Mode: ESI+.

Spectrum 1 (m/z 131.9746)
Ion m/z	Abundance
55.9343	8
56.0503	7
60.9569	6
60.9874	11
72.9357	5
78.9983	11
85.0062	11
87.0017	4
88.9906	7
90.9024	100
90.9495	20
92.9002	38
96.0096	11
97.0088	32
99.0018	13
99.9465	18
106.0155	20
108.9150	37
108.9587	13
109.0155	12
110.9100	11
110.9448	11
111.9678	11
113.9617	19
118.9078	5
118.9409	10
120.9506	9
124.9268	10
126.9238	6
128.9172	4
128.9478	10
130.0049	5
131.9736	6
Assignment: Precursor loses H2O to 113.9617, HF to 111.9678, CH4O to 99.9465. tR 0.1 min.

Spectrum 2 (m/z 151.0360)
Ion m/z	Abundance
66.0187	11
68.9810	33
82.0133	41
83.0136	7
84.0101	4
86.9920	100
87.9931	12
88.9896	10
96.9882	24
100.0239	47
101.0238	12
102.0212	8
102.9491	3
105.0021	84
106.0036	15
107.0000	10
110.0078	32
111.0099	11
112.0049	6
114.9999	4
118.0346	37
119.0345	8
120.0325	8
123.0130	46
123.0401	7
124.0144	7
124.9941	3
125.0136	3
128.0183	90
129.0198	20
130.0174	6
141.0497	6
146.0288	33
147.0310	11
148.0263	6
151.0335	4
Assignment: Small ions: 101.0238 C4H5O3+, 83.0136 C4H3O2+. tR 0.8 min.

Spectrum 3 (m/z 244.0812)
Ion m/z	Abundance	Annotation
60.0550	3
70.0643	22	C4H8N+
84.0433	6	C4H6NO+
84.0794	10
86.0947	5
100.0760	8	C5H10NO+
101.0159	4
102.0524	3
103.0423	3
104.1073	14	C5H14NO+
109.0386	4
109.0749	3
110.0486	5
112.0502	6
113.0338	5
116.0689	15
132.0626	9
137.0673	4
139.0501	8
139.0840	4
165.1029	6
169.0591	3
184.0640	20
185.0902	4
197.9949	4
199.0741	4
203.0519	100	C6H12NaO6+ loss of C2H3N
204.0564	5
207.1109	7
209.0574	5
209.0935	6
210.0944	4
226.0691	5	C8H13NNaO5+ loss of H2O
227.0689	4
227.1014	6
244.0790	24	precursor
Assignment: Best ion formula, uncertain: C8H15NNaO6+. (p = 0.69). tR 0.9 min.

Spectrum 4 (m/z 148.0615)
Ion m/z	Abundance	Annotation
56.0482	7
60.0541	5
68.0471	3
69.0328	3
71.0476	3
84.0436	100	C4H6NO+ loss of CH2O2 + H2O
85.0288	3
85.0469	4
86.0595	36	C4H8NO+ loss of CH2O3
87.0437	27	C4H7O2+ loss of CH3NO2
87.0633	8
88.0381	9	C3H6NO2+ loss of C2H4O2
89.0502	3
102.0542	16	C4H8NO2+ loss of CH2O2
103.0585	3
104.0681	5
111.0552	8
112.0575	7
128.0811	3
130.0500	5	C5H8NO3+ loss of H2O
132.1005	2
144.1352	2
146.0913	18
146.1160	3
Assignment: Tentatively glutamic acid, NC(CCC(=O)O)C(=O)O (C5H9NO4, [M+H]+). (p = 0.57). tR 0.9 min.
Structure candidates for C5H9NO4 [M+H]+, most likely first: glutamic acid, NC(CCC(=O)O)C(=O)O 0.57; 4-Hydroxyglutamate semialdehyde, NC(CC(O)C=O)C(=O)O 0.06; 4-amino-4-(dioxiran-3-yl)butanoic acid, NC(CCC(=O)O)C1OO1 0.03; something else 0.34

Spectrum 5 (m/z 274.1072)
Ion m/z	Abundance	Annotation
84.0440	5	C4H6NO+
86.0599	2
97.0275	10	C5H5O2+
104.1055	2
109.0277	3
112.0855	4
116.0708	4
118.0856	38	C5H12NO2+
130.0489	10	C5H8NO3+
140.0666	6
142.0493	4
146.0891	4
154.0491	3
158.0906	4
164.0729	2
171.0408	3
187.0365	100	C9H8NaO3+ loss of C4H9NO
188.0392	9
189.0327	9
192.0637	7	C8H11NNaO3+ loss of C5H6O
206.0464	5
210.0744	2
213.0861	2
215.0298	2
226.0690	2
238.0703	3
239.0735	2
242.1094	2
274.1049	36	precursor
Assignment: Best ion formula, uncertain: C13H17NNaO4+. (p = 0.77). tR 0.9 min.

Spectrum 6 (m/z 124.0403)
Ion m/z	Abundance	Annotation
51.0236	3	C4H3+ loss of C2H3NO2
52.0167	2
52.0311	2
53.0382	5	C4H5+ loss of C2HNO2
72.0448	1
72.9344	1
77.0046	1
78.0327	12	C5H4N+ loss of CH2O2
79.0411	2
80.0486	23	C5H6N+ loss of CO2
81.0528	3
81.0677	1
81.9360	1
87.0433	1
90.9474	1
93.0419	1
94.0647	1
96.0447	14	C5H6NO+ loss of CO
96.0662	1
97.0462	3
102.9573	1
102.9700	1
105.0392	3
106.0307	2
106.0665	2
107.0340	1
108.0539	1
109.9566	1
111.0285	1
112.0375	2
113.0044	1
113.0328	3
120.0642	1
120.9539	2
122.0240	1
124.0390	100	precursor
Assignment: [M+H]+ of C6H5NO2, probably nicotinic acid, O=C(O)c1cccnc1. Class: Pyridines and derivatives. (p = 0.83). tR 1.0 min.
Structure candidates for C6H5NO2 [M+H]+, most likely first: nicotinic acid, O=C(O)c1cccnc1 0.83; something else 0.17

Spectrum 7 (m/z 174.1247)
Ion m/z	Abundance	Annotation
46.0647	3
56.0256	3
56.0484	8	C3H6N+
67.0554	2
68.0484	12	C4H6N+
69.0324	3
70.0640	41	C4H8N+
71.0605	5	C3H7N2+
82.0679	3
86.0598	18	C4H8NO+ loss of C3H8N2O
87.0433	11	C4H7O2+ loss of C3H9N3
96.0438	3
98.0576	11
100.0762	5	C5H10NO+ loss of C2H6N2O
102.0258	4
104.0682	6
113.0599	5	C6H9O2+ loss of CH7N3
114.0542	100	C5H8NO2+ loss of C2H8N2
115.0367	5
115.0572	15
115.9608	2
116.0703	51	C5H10NO2+ loss of C2H6N2
117.0533	4
117.0718	7
118.0834	3
125.0714	4
128.0713	7	C6H10NO2+ loss of CH6N2
130.0473	5
130.0772	2
130.0955	4
132.0690	4
143.0805	3
155.1149	4
157.0478	2
171.0332	3
174.1228	35	precursor
Assignment: Ion C7H16N3O2+, likely [M+H]+ of C7H15N3O2; structure open. (p = 0.78). tR 1.0 min.
Structure candidates for C7H15N3O2 [M+H]+, most likely first: NIO, CC(=N)NCCCC(N)C(=O)O 0.10; something else 0.90

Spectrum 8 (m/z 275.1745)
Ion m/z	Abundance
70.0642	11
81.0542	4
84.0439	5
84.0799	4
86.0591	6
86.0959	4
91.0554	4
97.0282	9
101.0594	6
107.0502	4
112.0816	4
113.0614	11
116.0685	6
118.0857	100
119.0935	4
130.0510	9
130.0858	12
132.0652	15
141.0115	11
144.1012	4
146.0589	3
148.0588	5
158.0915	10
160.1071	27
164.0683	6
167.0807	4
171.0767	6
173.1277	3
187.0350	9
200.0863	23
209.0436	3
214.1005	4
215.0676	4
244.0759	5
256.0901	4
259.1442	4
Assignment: Small ions: 118.0857 C5H12NO2+, 86.0591 C4H8NO+, 70.0642 C4H8N+. tR 1.1 min.

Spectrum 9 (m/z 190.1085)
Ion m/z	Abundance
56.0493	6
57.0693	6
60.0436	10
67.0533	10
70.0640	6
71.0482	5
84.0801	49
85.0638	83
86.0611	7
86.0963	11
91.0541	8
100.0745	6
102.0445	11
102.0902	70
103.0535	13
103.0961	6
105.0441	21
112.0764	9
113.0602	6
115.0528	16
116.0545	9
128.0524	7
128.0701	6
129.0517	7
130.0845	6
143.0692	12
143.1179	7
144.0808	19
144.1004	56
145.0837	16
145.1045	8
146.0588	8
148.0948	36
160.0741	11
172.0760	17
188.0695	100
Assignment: Ion formula C8H16NO4+; adduct and structure open. This scan alone may not settle the call. tR 1.1 min.

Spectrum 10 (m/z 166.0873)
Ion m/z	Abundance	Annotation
65.0375	3
77.0381	4
79.0208	2
79.0547	3
91.0546	6	C7H7+ benzyl/tropylium
93.0564	3
93.0689	3
95.0482	4
103.0533	49	C8H7+ loss of CH5NO2
104.0563	3
105.0439	30
106.0468	3
106.0638	7	C7H8N+ loss of C2H4O2
118.0647	6	C8H8N+ loss of CH4O2
119.0723	19	C8H9N+•
120.0801	100	C8H10N+ phenylalanine immonium
121.0841	14
148.1113	20
149.1124	4
Assignment: [M+H]+ of C9H11NO2, probably Phenylalanine, NC(Cc1ccccc1)C(=O)O. (p = 0.90). tR 1.1 min.
Structure candidates for C9H11NO2 [M+H]+, most likely first: Phenylalanine, NC(Cc1ccccc1)C(=O)O 0.90; something else 0.10

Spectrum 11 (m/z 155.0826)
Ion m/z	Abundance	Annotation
54.0442	5
55.0531	4	C4H7+
58.0271	4
67.0529	5
68.0456	5
70.0643	79	C4H8N+ loss of C3H3NO2
71.0681	5
82.0643	32	C5H8N+ loss of C2H3NO2
83.0513	6
83.0671	5
85.0420	10
86.0944	5
90.9459	7
93.0462	6
96.0451	6	C5H6NO+ loss of C2H5NO
98.0212	4
99.0918	6	C5H11N2+ loss of C2O2
100.0983	6
107.0013	5
110.0593	15	C6H8NO+ loss of CH3NO
112.0394	5	C5H6NO2+ loss of C2H5N
113.9655	4
114.0518	6
115.0842	8
119.0599	5	C7H7N2+ loss of 2 H2O
126.0531	5
127.0862	48	C6H11N2O+ loss of CO
128.0464	5
128.0700	5	C6H10NO2+ loss of HCN
128.0921	5
131.9514	4
133.9908	4
134.9731	4
138.0551	10	C7H8NO2+ loss of NH3
139.0410	5
155.0806	100	precursor
Assignment: Ion C7H11N2O2+, likely [M+H]+ of C7H10N2O2; structure open. (p = 0.82). tR 1.1 min.
Structure candidates for C7H10N2O2 [M+H]+, most likely first: Cyclo-prolylglycine, O=C1NCC(=O)N2CCCC12 0.34; 3-prop-2-enylpiperazine-2,5-dione, C=CCC1NC(=O)CNC1=O 0.05; 6,7,8,8a-tetrahydro-4H-pyrrolo[1,2-a]pyrazine-1,3-dione, O=C1CN2CCCC2C(=O)N1 0.03; something else 0.58

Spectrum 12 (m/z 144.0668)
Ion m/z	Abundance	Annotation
55.0555	3
56.0495	9	C3H6N+ loss of C3H4O3
57.0327	3
58.0632	3
67.0554	6
69.0330	7	C4H5O+ loss of C2H5NO2
69.0696	8	C5H9+ loss of CHNO3
74.0582	3
78.9956	2
82.0270	3
83.0498	3
84.0440	100	C4H6NO+ loss of C2H4O2
85.0283	3
85.0463	8
86.0153	2
86.0592	29	C4H8NO+ loss of C2H2O2
86.0957	14
87.0432	7	C4H7O2+ loss of C2H3NO
87.0821	5
91.0525	4
91.9465	3
93.9570	4
95.0239	3
95.0439	2
97.0831	3
98.0609	16	C5H8NO+ loss of CH2O2
100.0747	9	C5H10NO+ loss of CO2
101.0582	7
102.9973	4
111.0518	3
112.0231	3
113.0258	3
116.0730	3
120.0243	3
121.9660	3
128.0513	5
Assignment: Ion C6H10NO3+, likely [M+H]+ of C6H9NO3; structure open. (p = 0.81). tR 1.2 min.

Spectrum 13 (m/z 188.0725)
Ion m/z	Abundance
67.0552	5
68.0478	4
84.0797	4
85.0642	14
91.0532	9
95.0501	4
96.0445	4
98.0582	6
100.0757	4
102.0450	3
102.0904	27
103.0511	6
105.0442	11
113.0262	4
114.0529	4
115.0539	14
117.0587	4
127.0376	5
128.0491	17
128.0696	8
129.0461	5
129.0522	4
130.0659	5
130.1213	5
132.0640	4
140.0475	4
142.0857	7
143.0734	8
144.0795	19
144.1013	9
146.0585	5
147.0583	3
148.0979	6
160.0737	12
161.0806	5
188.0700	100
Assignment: Ion formula C11H10NO2+; adduct and structure open. tR 1.2 min.

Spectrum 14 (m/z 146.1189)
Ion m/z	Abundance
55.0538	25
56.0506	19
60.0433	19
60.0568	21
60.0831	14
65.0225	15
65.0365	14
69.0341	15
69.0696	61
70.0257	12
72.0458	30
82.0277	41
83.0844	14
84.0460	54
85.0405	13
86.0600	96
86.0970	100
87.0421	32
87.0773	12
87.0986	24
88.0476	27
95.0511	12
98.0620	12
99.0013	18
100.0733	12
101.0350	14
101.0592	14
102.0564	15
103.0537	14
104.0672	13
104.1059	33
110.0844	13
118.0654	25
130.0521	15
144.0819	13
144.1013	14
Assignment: Ion formula C7H16NO2+; adduct and structure open. tR 1.2 min.

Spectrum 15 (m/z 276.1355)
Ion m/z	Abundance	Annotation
56.0484	6	C3H6N+
68.0486	9	C4H6N+
69.0340	3
70.0670	4
84.0431	19	C4H6NO+
86.0599	3
86.0948	3
91.0556	4
93.0691	4	C7H9+
103.0544	11	C8H7+
107.0474	5
114.0566	3
116.0671	3
116.1049	3
119.0723	3
120.0805	100	C8H10N+
121.0843	6
124.0763	3
130.0855	3
136.0727	9
146.0596	4
146.1169	3
152.0725	4
160.0701	3
167.0775	3
168.0826	4
172.0977	3
186.0900	6	C12H12NO+ loss of C2H6N2O2
203.1150	3
215.0828	3
227.0668	3
231.1121	53	C13H15N2O2+ loss of CH3NO
232.1175	10
249.1203	3
259.1066	20	C14H15N2O3+ loss of NH3
260.1049	4
Assignment: Tentatively Cyclo(S-Phe-S-Gln), NC(=O)CCC1NC(=O)C(Cc2ccccc2)NC1=O or a related isomer (C14H17N3O3, [M+H]+). (p = 0.62). tR 1.3 min.
Structure candidates for C14H17N3O3 [M+H]+, most likely first: Cyclo(S-Phe-S-Gln), NC(=O)CCC1NC(=O)C(Cc2ccccc2)NC1=O 0.62; something else 0.38

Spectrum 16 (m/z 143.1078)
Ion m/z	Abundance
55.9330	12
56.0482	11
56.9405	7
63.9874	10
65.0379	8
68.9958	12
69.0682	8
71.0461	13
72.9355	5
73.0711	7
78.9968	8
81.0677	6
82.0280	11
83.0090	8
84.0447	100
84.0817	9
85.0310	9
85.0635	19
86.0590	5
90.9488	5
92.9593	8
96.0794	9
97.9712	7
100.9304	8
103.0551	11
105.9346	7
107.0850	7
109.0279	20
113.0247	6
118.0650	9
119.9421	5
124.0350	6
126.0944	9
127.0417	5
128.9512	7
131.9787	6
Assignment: Best ion formula, uncertain: C8H15O2+. Much of the strong signal is not assigned to this ion. tR 1.3 min.

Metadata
Species: Stachybotrys
Mass spectrometer: Xevo G2 Q-Tof
Project: Stachybotrys at
